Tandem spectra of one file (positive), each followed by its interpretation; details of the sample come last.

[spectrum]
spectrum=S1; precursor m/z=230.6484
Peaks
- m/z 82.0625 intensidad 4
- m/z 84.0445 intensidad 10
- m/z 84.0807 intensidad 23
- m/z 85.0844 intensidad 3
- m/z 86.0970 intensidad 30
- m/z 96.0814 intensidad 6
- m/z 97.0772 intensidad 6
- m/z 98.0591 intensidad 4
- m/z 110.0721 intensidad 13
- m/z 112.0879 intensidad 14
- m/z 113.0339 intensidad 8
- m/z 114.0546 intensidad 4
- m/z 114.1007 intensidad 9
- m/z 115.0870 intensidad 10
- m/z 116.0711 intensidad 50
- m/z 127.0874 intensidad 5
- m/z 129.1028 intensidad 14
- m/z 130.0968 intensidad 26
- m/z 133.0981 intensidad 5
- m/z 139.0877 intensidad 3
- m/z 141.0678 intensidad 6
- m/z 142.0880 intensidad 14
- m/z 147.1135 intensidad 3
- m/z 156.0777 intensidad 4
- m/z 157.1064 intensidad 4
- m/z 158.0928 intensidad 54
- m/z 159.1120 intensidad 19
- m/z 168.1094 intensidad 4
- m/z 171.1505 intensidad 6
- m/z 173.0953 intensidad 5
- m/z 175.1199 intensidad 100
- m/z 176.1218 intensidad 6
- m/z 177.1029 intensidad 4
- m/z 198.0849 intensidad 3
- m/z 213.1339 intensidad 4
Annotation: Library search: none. No formula scored well. Elutes at 61 s.

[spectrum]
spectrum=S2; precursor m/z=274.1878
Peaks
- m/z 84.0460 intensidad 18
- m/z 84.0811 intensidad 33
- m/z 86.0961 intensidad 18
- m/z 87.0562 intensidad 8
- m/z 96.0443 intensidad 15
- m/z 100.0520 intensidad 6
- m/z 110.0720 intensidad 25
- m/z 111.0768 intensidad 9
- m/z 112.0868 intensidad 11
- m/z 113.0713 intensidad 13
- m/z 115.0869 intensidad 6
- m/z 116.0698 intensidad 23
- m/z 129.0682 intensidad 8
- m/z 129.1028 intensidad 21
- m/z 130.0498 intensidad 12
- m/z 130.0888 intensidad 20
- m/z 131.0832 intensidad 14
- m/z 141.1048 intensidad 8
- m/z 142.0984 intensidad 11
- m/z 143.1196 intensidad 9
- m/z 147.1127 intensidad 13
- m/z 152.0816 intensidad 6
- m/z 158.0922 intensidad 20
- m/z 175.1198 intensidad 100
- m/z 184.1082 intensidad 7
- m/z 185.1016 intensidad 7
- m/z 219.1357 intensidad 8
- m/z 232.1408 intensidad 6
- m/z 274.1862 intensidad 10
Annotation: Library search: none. Formula candidates: C11H24N5O3+, score 0.27. By mass alone: 158.0922 C6H12N3O2+, 152.0816 C7H10N3O+, 147.1127 C6H15N2O2+, 115.0869 C5H11N2O+, 113.0713 C5H9N2O+, 112.0868 C5H10N3+, 87.0562 C3H7N2O+, 86.0961 C5H12N+, 84.0811 C5H10N+. Often a marker: 86.0961 (leucine or isoleucine immonium), 84.0811 (lysine or pipecolate immonium); isomers are possible. Elutes at 60 s.

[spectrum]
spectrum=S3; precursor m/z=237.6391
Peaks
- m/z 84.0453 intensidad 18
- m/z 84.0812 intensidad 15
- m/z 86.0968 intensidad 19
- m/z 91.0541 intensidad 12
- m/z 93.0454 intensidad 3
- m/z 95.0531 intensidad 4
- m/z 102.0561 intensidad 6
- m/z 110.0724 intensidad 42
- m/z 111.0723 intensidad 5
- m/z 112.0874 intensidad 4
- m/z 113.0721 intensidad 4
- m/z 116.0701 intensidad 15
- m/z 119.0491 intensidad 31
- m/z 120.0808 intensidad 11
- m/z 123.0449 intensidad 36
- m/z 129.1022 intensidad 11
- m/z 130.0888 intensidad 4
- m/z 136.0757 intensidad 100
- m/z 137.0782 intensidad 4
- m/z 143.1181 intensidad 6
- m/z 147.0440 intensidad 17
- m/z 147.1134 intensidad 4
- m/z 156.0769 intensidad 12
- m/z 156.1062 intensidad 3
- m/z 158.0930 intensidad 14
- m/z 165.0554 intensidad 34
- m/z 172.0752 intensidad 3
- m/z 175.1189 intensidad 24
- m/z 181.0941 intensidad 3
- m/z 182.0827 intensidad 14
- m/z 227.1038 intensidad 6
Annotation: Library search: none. No formula scored well. Elutes at 67 s.

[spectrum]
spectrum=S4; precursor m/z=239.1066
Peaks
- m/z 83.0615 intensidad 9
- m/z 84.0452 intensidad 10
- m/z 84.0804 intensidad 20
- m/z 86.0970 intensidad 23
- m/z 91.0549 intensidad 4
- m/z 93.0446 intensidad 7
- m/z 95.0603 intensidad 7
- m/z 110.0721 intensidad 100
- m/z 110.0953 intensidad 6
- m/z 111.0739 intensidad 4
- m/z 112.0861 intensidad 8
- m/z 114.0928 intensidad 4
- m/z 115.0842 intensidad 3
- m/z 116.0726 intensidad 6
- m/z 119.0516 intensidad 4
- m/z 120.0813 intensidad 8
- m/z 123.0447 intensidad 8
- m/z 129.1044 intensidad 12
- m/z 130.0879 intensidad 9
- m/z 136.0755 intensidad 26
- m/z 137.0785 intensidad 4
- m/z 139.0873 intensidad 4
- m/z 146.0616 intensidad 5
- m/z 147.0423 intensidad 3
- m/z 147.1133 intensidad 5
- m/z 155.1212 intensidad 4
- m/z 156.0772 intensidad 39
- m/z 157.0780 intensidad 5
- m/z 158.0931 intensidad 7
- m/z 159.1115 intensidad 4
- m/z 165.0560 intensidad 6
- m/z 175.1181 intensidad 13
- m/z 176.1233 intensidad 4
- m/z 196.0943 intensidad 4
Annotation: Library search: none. No formula scored well. By mass alone: 147.1133 C6H15N2O2+, 123.0447 C7H7O2+, 95.0603 C5H7N2+, 93.0446 C5H5N2+, 86.0970 C5H12N+, 84.0804 C5H10N+, 83.0615 C4H7N2+. Often a marker: 86.0970 (leucine or isoleucine immonium), 84.0804 (lysine or pipecolate immonium); isomers are possible. Elutes at 62 s.

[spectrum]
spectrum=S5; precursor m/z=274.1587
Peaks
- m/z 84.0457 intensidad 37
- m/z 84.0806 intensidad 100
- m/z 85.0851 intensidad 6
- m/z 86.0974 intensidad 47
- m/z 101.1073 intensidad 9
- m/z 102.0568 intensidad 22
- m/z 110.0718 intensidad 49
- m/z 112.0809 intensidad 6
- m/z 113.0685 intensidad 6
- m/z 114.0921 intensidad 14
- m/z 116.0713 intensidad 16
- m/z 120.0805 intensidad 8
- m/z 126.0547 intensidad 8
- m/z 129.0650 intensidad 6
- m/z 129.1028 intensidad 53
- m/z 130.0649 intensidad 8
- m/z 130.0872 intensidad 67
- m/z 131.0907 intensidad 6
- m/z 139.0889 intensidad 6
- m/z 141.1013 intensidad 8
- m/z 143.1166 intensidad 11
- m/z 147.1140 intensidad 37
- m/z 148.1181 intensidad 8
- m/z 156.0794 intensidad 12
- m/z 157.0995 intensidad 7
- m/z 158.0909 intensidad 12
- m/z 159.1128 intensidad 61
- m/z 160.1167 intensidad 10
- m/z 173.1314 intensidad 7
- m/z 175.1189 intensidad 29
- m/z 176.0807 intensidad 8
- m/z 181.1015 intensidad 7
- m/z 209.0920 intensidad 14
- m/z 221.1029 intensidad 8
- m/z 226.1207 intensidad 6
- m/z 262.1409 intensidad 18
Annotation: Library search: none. Formula candidates: C12H24N3O2S+, score 0.31. By mass alone: 130.0872 C6H12NO2+, 130.0649 C9H8N+, 116.0713 C5H10NO2+, 114.0921 C6H12NO+, 101.1073 C5H13N2+, 86.0974 C5H12N+, 84.0806 C5H10N+. Often a marker: 86.0974 (leucine or isoleucine immonium), 84.0806 (lysine or pipecolate immonium); isomers are possible. Elutes at 66 s.

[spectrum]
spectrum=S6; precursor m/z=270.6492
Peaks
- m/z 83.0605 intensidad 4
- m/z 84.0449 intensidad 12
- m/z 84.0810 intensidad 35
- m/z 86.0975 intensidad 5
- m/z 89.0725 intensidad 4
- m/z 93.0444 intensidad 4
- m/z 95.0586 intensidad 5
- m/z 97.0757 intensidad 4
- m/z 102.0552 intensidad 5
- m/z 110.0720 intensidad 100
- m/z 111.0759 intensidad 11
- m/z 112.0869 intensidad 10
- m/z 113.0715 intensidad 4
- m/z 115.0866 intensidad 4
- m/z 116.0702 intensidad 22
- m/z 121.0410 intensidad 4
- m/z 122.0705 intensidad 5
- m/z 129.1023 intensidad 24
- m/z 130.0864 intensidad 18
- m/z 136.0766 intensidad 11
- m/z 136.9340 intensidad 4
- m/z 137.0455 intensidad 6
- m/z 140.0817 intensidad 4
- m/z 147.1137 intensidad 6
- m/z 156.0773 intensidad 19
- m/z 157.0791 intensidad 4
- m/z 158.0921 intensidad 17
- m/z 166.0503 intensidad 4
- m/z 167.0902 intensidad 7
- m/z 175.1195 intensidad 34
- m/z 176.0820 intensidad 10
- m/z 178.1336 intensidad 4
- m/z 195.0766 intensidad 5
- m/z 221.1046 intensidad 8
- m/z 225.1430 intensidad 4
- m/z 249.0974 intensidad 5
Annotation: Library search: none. No formula scored well. Elutes at 50 s.

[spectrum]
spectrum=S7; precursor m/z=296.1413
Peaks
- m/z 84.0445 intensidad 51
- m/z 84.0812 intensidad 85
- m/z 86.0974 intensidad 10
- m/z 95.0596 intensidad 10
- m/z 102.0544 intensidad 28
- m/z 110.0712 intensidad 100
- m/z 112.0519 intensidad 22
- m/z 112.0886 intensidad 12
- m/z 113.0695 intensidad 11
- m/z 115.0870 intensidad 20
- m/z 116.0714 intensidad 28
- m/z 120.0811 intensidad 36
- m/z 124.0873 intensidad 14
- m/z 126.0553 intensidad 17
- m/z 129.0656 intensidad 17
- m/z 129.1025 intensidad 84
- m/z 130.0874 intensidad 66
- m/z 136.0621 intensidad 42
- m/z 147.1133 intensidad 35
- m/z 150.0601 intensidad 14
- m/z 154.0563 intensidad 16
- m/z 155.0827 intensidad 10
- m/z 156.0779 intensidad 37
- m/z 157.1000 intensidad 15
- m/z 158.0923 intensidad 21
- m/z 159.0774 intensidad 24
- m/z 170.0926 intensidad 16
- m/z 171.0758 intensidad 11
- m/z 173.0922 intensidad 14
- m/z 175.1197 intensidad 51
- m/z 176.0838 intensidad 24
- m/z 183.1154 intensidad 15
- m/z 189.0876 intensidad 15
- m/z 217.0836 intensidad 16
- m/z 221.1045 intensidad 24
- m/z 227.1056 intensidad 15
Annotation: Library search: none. No formula scored well. By mass alone: 170.0926 C7H12N3O2+, 158.0923 C6H12N3O2+, 130.0874 C6H12NO2+, 129.0656 C5H9N2O2+, 124.0873 C6H10N3+, 116.0714 C5H10NO2+, 115.0870 C5H11N2O+, 110.0712 C5H8N3+, 86.0974 C5H12N+, 84.0812 C5H10N+, 84.0445 C4H6NO+. Often a marker: 110.0712 (histidine immonium), 84.0812 (lysine or pipecolate immonium), 84.0445 (glutamate or glutamine fragment); isomers are possible. Elutes at 50 s.

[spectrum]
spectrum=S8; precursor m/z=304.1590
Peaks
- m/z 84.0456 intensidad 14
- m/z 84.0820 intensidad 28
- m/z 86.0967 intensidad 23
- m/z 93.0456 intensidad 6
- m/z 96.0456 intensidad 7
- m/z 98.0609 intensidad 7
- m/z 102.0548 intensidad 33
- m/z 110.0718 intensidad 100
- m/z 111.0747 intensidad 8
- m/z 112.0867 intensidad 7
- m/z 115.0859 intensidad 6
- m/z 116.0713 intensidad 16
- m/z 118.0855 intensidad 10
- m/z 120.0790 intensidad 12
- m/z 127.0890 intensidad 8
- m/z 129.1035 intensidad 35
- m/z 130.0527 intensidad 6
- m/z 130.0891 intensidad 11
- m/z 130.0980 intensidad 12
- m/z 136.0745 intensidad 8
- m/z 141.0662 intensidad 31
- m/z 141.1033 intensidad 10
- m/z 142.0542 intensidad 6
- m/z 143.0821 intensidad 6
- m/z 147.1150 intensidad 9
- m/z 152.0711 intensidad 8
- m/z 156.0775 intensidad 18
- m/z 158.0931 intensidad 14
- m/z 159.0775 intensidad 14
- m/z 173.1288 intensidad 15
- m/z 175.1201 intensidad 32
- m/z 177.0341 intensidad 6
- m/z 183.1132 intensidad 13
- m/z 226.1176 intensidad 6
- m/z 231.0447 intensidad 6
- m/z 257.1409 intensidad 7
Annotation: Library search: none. No formula scored well. By mass alone: 130.0980 C5H12N3O+, 116.0713 C5H10NO2+, 112.0867 C5H10N3+, 102.0548 C4H8NO2+, 98.0609 C5H8NO+, 96.0456 C5H6NO+, 86.0967 C5H12N+, 84.0820 C5H10N+, 84.0456 C4H6NO+. Often a marker: 84.0820 (lysine or pipecolate immonium); isomers are possible. Elutes at 65 s.

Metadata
Species: Kyphosus
Instrument: maXis
Preparation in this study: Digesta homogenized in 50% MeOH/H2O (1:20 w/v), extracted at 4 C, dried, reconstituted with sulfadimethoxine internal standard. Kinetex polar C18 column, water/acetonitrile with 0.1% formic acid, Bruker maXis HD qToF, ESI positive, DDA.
Extract: 50% MeOH/H2O
Method: polar C18, ESI positive, DDA, maXis HD
Material: gut digesta
Gut section: pyloric caeca
Title: Fishgut Samples from Kona June 2019
Keywords: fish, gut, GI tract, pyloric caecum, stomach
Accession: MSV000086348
